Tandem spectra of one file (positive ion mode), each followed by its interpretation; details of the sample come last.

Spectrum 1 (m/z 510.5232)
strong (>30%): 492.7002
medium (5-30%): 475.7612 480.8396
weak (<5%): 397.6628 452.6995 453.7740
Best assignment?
Ion formula probably C33H68NO2+. This scan alone may not settle the call. tR 3618 s.

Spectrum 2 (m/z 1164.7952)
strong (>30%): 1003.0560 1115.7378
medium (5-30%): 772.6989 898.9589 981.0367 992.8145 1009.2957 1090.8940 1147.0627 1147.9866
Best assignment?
Ion formula probably C58H106N11O13+. tR 3620 s.

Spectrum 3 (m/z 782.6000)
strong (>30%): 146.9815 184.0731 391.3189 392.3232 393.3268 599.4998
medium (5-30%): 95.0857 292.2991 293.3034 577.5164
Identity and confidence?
Small ions: 95.0857 C7H11+. tR 3621 s.

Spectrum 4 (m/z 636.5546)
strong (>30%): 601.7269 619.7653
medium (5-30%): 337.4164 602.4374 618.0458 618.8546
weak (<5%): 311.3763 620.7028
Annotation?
Ion formula C39H74NO5+; adduct and structure open. This scan alone may not settle the call. Some main peaks are unassigned, so the spectrum may be mixed. tR 3626 s.

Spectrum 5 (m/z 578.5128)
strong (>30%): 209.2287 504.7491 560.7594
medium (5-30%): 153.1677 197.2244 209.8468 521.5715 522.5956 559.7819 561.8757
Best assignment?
Likely inorganic or metal-containing ion. Confidence 0.65. tR 3626 s.

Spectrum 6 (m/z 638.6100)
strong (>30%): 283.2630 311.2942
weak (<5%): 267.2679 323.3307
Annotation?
Candidate ion formulas, none certain: C40H80NO4+ 0.34. tR 3626 s.

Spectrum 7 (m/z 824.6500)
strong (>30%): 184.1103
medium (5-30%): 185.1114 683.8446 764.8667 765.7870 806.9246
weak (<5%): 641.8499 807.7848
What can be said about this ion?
Ion C48H91NO7P+, likely [M+H]+ of C48H90NO7P; structure open. This scan alone may not settle the call. Confidence 0.73. tR 3629 s.

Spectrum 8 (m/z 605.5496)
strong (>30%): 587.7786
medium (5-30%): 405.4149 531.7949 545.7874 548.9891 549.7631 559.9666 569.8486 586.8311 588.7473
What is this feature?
Ion formula C39H73O4+; adduct and structure open. This scan alone may not settle the call. tR 3630 s.

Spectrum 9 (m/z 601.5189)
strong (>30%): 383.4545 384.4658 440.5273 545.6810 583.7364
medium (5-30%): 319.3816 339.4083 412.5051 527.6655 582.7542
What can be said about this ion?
Ion formula probably C39H69O4+. This scan alone may not settle the call. Some main peaks are unassigned, so the spectrum may be mixed. tR 3631 s.

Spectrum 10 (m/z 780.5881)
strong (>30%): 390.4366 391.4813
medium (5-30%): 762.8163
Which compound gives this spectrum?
Ion formula probably C45H83NO7P+. Some main peaks are unassigned, so the spectrum may be mixed. tR 3632 s.

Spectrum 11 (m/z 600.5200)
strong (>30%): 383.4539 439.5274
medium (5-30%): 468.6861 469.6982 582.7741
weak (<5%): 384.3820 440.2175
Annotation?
Ion formula C35H70NO6+; adduct and structure open. This scan alone may not settle the call. tR 3632 s.

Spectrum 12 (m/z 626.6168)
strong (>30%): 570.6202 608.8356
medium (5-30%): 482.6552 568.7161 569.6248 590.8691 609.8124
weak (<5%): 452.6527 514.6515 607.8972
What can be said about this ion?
Likely inorganic or metal-containing ion. Confidence 0.65. tR 3634 s.

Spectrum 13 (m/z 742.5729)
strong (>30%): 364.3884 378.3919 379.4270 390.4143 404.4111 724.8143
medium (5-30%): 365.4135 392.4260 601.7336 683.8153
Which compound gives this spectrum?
Ion formula probably C42H81NO7P+. Some main peaks are unassigned, so the spectrum may be mixed. tR 3635 s.

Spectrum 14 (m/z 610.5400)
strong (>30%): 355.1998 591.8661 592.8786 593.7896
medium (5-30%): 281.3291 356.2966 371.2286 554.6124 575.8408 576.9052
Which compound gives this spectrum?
Likely inorganic or metal-containing ion. Confidence 0.65. tR 3636 s.

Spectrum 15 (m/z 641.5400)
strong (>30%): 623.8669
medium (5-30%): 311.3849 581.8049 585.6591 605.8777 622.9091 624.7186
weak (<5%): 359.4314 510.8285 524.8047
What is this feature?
Likely inorganic or metal-containing ion. Confidence 0.65. tR 3637 s.

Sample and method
Organism or sample type: Homo sapiens
Instrument: LTQ Orbitrap Velos
Preparation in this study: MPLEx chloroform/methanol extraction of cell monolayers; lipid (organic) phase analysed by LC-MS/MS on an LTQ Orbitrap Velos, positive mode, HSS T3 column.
Treatment: icMERS-CoV infection
Material: primary human airway epithelial cells
Time: 24 h
Method: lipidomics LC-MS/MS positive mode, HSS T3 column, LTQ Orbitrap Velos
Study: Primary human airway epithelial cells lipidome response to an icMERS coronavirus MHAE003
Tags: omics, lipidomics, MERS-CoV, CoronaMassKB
